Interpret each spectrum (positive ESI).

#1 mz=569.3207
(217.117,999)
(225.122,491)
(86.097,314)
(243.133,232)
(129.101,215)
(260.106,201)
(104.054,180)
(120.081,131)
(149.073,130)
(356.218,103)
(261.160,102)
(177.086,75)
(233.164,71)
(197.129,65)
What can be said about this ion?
By mass alone: 120.081 C8H10N+, 86.097 C5H12N+. Often a marker: 86.097 (leucine or isoleucine immonium); isomers are possible. No formula scored well. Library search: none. Eluted at 3.6 min.

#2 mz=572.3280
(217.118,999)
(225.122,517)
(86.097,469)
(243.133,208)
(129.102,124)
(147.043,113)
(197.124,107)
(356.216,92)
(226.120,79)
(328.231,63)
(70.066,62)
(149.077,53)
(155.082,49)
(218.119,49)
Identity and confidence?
Ion C26H46N5O9+, likely [M+H]+ of C26H45N5O9; structure open. Class: Polypeptides. Eluted at 3.6 min.
Assigned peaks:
70.066 C4H8N+
86.097 C5H12N+
129.102 C6H13N2O+
147.043 C9H7O2+
155.082 C7H11N2O2+
197.124 C5H17N4O4+
217.118 C9H17N2O4+
225.122 C11H17N2O3+
243.133 C11H19N2O4+
328.231 C15H30N5O3+
356.216 C17H30N3O5+

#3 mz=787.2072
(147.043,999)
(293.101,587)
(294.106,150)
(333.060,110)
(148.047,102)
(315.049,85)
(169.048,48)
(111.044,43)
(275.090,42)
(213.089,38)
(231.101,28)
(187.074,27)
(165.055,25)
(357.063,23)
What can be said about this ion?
Tentative composition C37H39O19+. Eluted at 3.7 min.
Assigned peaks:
111.044 C6H7O2+
147.043 C9H7O2+
169.048 C8H9O4+
275.090 C15H15O5+
293.101 C15H17O6+
315.049 C16H11O7+
333.060 C16H13O8+

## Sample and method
Organism: Solanum tuberosum
Acquired on: maXis
Preparation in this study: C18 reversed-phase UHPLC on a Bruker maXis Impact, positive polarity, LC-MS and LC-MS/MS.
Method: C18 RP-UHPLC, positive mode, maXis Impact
Title: Food potato 2018
Tags: Food, potato
MassIVE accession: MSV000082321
